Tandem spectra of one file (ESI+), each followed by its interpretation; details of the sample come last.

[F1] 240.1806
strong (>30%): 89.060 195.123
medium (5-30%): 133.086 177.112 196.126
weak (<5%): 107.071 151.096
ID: Likely 3,6,9,12-Tetraoxatetradecan-1-ol, CCOCCOCCOCCOCCO (C10H22O5, [M+NH4]+). Likely class: Organooxygen compounds. RT = 0.6 min.
Candidates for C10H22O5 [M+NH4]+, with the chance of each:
  3,6,9,12-Tetraoxatetradecan-1-ol, CCOCCOCCOCCOCCO 0.73
  something else 0.27
Assigned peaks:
  89.060 = C4H9O2+
  107.071 = C4H11O3+ (piece *OCCOCCO)
  151.096 = C6H15O4+ (piece *OCCOCCOCCO)
  177.112 = C8H17O4+
  195.123 = C8H19O5+

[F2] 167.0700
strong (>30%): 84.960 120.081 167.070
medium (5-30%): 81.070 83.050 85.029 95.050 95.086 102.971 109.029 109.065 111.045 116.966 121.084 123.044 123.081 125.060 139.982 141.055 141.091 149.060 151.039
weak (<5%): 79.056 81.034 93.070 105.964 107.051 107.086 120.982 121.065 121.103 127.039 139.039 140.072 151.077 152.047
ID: Mass differences fit H2O to 149.060, C2H2O to 125.060, CO2 to 123.081, C3H2O3 to 81.070. Low-mass fragments fit 127.039 C6H7O3+, 125.060 C7H9O2+, 123.081 C8H11O+, 123.044 C7H7O2+, 121.065 C8H9O+, 111.045 C6H7O2+, 109.065 C7H9O+, 109.029 C6H5O2+, 107.086 C8H11+, 95.086 C7H11+, 95.050 C6H7O+, 93.070 C7H9+, 85.029 C4H5O2+, 83.050 C5H7O+, 81.070 C6H9+, 81.034 C5H5O+. RT = 0.7 min

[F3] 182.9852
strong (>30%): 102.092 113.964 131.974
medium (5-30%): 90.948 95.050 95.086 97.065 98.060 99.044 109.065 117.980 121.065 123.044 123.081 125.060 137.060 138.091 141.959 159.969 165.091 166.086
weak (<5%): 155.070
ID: Reads as iron adduct ion (FeC5H7N2O2+). RT = 0.7 min

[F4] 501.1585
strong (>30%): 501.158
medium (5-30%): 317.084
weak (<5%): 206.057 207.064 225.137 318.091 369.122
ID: Likely formula C20H30O13 ([M+Na]+, ion C20H30NaO13+). A better scan would help confirm this. RT = 0.7 min.
Assigned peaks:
  206.057 = C11H10O4+•
  207.064 = C9H12NaO4+
  317.084 = C11H18NaO9+
  501.158 = precursor

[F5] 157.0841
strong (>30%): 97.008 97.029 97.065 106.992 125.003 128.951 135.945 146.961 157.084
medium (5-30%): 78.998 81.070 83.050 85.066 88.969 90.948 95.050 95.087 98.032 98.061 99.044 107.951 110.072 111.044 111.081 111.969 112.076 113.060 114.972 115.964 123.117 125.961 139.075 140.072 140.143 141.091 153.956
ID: Best ion formula, uncertain: C6H14NaO3+. This spectrum alone may not be enough to confirm it. Much of the strong signal is not assigned to this ion. RT = 0.7 min

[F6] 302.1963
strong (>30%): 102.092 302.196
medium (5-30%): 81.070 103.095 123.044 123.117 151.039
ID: [M+H]+ of C15H27NO5; best candidate, uncertain: CC1(C)CC(OC(=O)CCC(=O)O)CC(C)(C)N1CCO. RT = 0.7 min.
Candidates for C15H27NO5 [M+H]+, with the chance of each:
  CC1(C)CC(OC(=O)CCC(=O)O)CC(C)(C)N1CCO 0.64
  CC1(C)CC(O)CC(C)(C)N1CCOC(=O)CCC(=O)O 0.05
  CCON1C(C)(C)CC(OC(=O)CCC(=O)O)CC1(C)C 0.04
  CC(O)N1C(C)(C)CC(OC(=O)CCC(=O)O)CC1(C)C 0.03
  something else 0.24
Assigned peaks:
  81.070 = C6H9+
  102.092 = C5H12NO+
  123.044 = C7H7O2+
  123.117 = C9H15+
  151.039 = C8H7O3+
  302.196 = precursor

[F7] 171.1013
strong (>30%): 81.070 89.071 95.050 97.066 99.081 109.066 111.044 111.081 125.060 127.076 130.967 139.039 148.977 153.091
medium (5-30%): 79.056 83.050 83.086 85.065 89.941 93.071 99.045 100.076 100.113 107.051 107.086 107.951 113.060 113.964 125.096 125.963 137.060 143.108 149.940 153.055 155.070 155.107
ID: Likely formula C9H14O3 ([M+H]+, ion C9H15O3+). RT = 0.7 min.
Assigned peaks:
  81.070 = C6H9+
  83.050 = C5H7O+
  83.086 = C6H11+
  85.065 = C5H9O+
  95.050 = C6H7O+
  99.045 = C5H7O2+
  99.081 = C6H11O+
  107.086 = C8H11+
  111.044 = C6H7O2+
  111.081 = C7H11O+
  113.060 = C6H9O2+
  125.060 = C7H9O2+
  125.096 = C8H13O+
  127.076 = C7H11O2+
  137.060 = C8H9O2+
  153.091 = C9H13O2+
  155.070 = C8H11O3+

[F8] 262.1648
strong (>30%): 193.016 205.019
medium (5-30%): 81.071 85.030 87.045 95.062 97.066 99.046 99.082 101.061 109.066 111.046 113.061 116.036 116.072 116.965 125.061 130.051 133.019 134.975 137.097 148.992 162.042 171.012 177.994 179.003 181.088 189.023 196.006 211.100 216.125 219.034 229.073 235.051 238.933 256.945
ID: Likely formula C12H20O5 ([M+NH4]+, ion C12H24NO5+). Much of the strong signal is not assigned to this ion. RT = 0.7 min

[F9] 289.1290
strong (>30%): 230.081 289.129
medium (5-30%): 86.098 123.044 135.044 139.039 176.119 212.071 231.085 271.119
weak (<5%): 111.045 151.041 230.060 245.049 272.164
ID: Likely formula C14H16N4O3 ([M+H]+, ion C14H17N4O3+). RT = 0.7 min.
Assigned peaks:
  111.045 = C6H7O2+
  123.044 = C7H7O2+
  135.044 = C8H7O2+
  139.039 = C7H7O3+
  176.119 = C10H14N3+
  212.071 = C13H10NO2+
  230.081 = C13H12NO3+
  271.119 = C14H15N4O2+
  289.129 = precursor

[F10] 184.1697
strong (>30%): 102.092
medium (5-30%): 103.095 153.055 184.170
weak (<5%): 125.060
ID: Likely formula C11H21NO ([M+H]+, ion C11H22NO+). RT = 0.7 min.
Assigned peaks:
  102.092 = C5H12NO+
  184.170 = precursor

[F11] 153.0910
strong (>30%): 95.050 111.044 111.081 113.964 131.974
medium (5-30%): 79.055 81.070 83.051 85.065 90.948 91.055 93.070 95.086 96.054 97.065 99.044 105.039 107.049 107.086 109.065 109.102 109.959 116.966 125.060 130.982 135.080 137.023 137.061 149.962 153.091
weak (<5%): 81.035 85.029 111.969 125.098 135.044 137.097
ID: Likely formula C9H12O2 ([M+H]+, ion C9H13O2+). RT = 0.7 min.
Assigned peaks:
  79.055 = C6H7+
  81.070 = C6H9+
  85.029 = C4H5O2+
  85.065 = C5H9O+
  91.055 = C7H7+
  93.070 = C7H9+
  95.050 = C6H7O+
  95.086 = C7H11+
  97.065 = C6H9O+
  99.044 = C5H7O2+
  107.049 = C7H7O+
  107.086 = C8H11+
  109.065 = C7H9O+
  109.102 = C8H13+
  111.044 = C6H7O2+
  111.081 = C7H11O+
  125.060 = C7H9O2+
  135.080 = C9H11O+
  153.091 = precursor

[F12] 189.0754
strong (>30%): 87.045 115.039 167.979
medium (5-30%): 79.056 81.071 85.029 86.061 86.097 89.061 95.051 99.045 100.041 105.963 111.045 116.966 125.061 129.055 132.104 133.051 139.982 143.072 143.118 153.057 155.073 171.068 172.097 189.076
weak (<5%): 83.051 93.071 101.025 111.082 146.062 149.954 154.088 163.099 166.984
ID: Low-mass fragments fit 133.051 C6H5N4+, 129.055 C6H9O3+, 115.039 C5H7O3+, 111.045 C6H7O2+, 99.045 C5H7O2+, 87.045 C4H7O2+, 85.029 C4H5O2+, 81.071 C6H9+. RT = 0.6 min

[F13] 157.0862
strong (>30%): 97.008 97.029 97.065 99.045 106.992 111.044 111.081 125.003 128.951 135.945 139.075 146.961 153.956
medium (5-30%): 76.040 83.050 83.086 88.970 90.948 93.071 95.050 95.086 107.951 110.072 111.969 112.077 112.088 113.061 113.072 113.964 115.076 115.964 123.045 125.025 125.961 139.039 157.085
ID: Composition C8H13O3+; not identified further. A better scan would help confirm this. Much of the strong signal is not assigned to this ion. RT = 0.6 min

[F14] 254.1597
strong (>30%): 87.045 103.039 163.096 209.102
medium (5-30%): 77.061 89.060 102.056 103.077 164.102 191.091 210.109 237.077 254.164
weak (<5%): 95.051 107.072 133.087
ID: Likely formula C10H20O6 ([M+NH4]+, ion C10H24NO6+). RT = 0.6 min.
Assigned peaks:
  87.045 = C4H7O2+
  89.060 = C4H9O2+
  103.039 = C4H7O3+
  163.096 = C7H15O4+
  191.091 = C8H15O5+
  209.102 = C8H17O6+

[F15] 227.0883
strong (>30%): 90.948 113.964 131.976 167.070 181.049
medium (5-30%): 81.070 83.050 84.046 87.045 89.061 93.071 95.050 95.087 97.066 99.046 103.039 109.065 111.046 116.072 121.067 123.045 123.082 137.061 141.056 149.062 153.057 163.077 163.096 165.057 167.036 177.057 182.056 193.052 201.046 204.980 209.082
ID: Low-mass fragments fit 103.039 C4H7O3+, 87.045 C4H7O2+, 81.070 C6H9+. RT = 0.7 min

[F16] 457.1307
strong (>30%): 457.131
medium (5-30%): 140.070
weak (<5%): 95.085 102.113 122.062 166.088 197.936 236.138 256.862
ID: Composition C18H26NaO12+; not identified further. A better scan would help confirm this. RT = 0.6 min

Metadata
Source given for the study: environmental samples
Mass spectrometer: Q Exactive
Preparation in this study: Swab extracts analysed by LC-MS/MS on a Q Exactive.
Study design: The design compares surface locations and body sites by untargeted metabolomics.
Material: car surface swab
Area: driver
Study: MS Human habitat Group 3
Accession: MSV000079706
